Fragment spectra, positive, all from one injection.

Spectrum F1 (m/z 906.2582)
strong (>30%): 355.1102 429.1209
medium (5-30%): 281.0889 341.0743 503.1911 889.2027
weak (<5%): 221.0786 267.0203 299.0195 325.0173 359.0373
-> Likely siloxane background ion. A better scan would help confirm this. Retention time: 24.2 min.

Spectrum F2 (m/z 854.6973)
strong (>30%): 184.0762 [C12H10NO+]
medium (5-30%): 185.0578 [C5H14O5P+] 794.6530 [C48H91O6P+•] 795.6559
weak (<5%): 671.6779 824.4293
-> Likely the lipid PC O-42:3 (C50H96NO7P, [M+H]+). Retention time: 24.1 min.

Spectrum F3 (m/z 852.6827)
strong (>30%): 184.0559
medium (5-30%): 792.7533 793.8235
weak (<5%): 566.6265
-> Ion formula probably C50H95NO7P+. A better scan would help confirm this. Much of the strong signal is not assigned to this ion. Retention time: 24.0 min.

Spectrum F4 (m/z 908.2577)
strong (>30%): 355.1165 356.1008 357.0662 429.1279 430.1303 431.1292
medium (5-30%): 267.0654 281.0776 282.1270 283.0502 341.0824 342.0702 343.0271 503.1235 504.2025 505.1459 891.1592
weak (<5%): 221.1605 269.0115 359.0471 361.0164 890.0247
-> Likely siloxane background ion. A better scan would help confirm this. Retention time: 24.2 min.

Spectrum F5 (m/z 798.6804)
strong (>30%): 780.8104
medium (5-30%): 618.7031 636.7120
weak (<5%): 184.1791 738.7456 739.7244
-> Composition C47H92NO8+; not identified further. A better scan would help confirm this. Much of the strong signal is not assigned to this ion. Retention time: 24.0 min.

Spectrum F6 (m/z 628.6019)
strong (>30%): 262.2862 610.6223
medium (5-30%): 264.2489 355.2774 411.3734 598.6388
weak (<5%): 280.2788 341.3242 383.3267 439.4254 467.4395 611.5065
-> Composition C42H78NO2+; not identified further. A better scan would help confirm this. Much of the strong signal is not assigned to this ion. Retention time: 23.7 min.

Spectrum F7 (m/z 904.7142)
strong (>30%): 184.0604 [C8H10NO4+] 844.6854 904.7175 [C54H99NO7P+ (precursor)]
medium (5-30%): 618.5095 843.7672 845.6755 [C52H94O6P+ (loss of C2H5NO)] 868.6845 869.7127 885.6936 [C54H96NO6P+•] 886.7617 887.8246
weak (<5%): 575.5372 592.5692 605.6200 613.4924 620.5172 720.7966 721.8106 846.6455 851.6925
-> Likely the lipid PC O-46:6 (C54H98NO7P, [M+H]+). A better scan would help confirm this. Retention time: 24.1 min.

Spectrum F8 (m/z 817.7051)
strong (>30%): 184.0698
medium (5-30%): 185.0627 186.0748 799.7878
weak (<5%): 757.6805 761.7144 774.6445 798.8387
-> Ion formula probably C47H96N2O6P+. What was isolated is the M+2 isotope of that ion. Retention time: 23.7 min.

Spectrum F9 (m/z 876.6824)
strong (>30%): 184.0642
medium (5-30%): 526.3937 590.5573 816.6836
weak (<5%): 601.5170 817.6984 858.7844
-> Ion formula probably C52H95NO7P+. A better scan would help confirm this. Retention time: 23.8 min.

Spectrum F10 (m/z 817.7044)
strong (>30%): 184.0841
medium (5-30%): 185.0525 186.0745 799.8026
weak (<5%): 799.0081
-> Ion formula probably C47H96N2O6P+. What was isolated is the M+2 isotope of that ion. Retention time: 24.3 min.

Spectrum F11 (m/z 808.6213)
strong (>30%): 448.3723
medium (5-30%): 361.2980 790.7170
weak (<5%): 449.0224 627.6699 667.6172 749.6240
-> Composition C47H87NO7P+; not identified further. A better scan would help confirm this. Retention time: 24.1 min.

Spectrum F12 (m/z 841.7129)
strong (>30%): 184.0366 [C4H11NO5P+] 781.7426
medium (5-30%): 780.7678 782.7000 823.8299
weak (<5%): 717.6613 823.0201
-> Likely the lipid SM 44:2;O2 (C49H97N2O6P, [M+H]+). A better scan would help confirm this. Retention time: 24.4 min.

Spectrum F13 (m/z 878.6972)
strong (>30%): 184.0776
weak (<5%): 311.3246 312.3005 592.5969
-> Ion formula probably C52H97NO7P+. Much of the strong signal is not assigned to this ion. Retention time: 23.9 min.

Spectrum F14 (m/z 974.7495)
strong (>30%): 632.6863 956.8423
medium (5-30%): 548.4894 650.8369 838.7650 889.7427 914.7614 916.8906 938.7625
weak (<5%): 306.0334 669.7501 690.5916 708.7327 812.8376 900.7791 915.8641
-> Ion formula probably C54H104NO13+. A better scan would help confirm this. Retention time: 24.1 min.

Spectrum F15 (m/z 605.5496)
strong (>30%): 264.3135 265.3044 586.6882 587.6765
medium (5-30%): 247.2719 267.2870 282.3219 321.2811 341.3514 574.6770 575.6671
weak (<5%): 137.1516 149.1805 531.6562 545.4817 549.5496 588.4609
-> Ion formula probably C39H73O4+. A better scan would help confirm this. Retention time: 24.4 min.

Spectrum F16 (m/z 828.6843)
strong (>30%): 184.0288 [C8H9O3P+•] 798.4913
medium (5-30%): 768.7460 799.4457
weak (<5%): 511.7554 566.6098 632.7331 633.8754 769.8358 809.9453 810.9592 811.7314 818.9938
-> Composition C48H95NO7P+; not identified further. A better scan would help confirm this. Retention time: 24.2 min.

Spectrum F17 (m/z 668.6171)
strong (>30%): 283.2630 [C18H35O2+] 311.2943 [C20H39O2+]
medium (5-30%): 668.6174 [C41H82NO5+ (precursor)]
weak (<5%): 650.6383
-> Ion formula probably C41H82NO5+. Retention time: 23.9 min.

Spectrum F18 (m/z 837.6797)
strong (>30%): 654.6163 778.6081 [C44H86NNaO6P+ (loss of C3H9N)]
medium (5-30%): 146.9819 [C2H5NaO4P+] 655.6205
weak (<5%): 614.6241 632.6346 779.6142 837.6815 [C47H95N2NaO6P+ (precursor)]
-> Likely the lipid SM 42:1;O2 (C47H95N2O6P, [M+Na]+). Retention time: 24.3 min.

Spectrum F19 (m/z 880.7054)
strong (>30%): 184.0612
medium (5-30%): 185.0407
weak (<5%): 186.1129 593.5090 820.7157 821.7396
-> A weak lead: PC O-44:5, C52H96NO7P, [M+H]+. What was isolated is the M+2 isotope of that ion. Retention time: 23.9 min.

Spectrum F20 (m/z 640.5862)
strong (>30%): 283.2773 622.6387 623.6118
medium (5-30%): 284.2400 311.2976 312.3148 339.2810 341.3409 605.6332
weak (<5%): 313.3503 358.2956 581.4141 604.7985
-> Ion formula probably C39H78NO5+. Much of the strong signal is not assigned to this ion. Retention time: 24.4 min.

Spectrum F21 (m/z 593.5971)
strong (>30%): 310.3105 [C20H40NO+] 327.3370 [C20H43N2O+]
medium (5-30%): 309.3266 [C20H41N2+]
-> Likely CCCCCCCCCCCCCCCCCC(=O)NCCNC(=O)CCCCCCCCCCCCCCCCC or a close isomer (C38H76N2O2, [M+H]+). Retention time: 24.0 min.
Candidates for C38H76N2O2 [M+H]+, with the chance of each: CCCCCCCCCCCCCCCCCC(=O)NCCNC(=O)CCCCCCCCCCCCCCCCC: 75%; other: 25%

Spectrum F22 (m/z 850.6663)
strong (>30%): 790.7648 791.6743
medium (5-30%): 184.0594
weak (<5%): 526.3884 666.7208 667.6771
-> Ion formula probably C50H93NO7P+. A better scan would help confirm this. Retention time: 23.9 min.

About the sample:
Acquired on: LTQ Velos ETD
Sample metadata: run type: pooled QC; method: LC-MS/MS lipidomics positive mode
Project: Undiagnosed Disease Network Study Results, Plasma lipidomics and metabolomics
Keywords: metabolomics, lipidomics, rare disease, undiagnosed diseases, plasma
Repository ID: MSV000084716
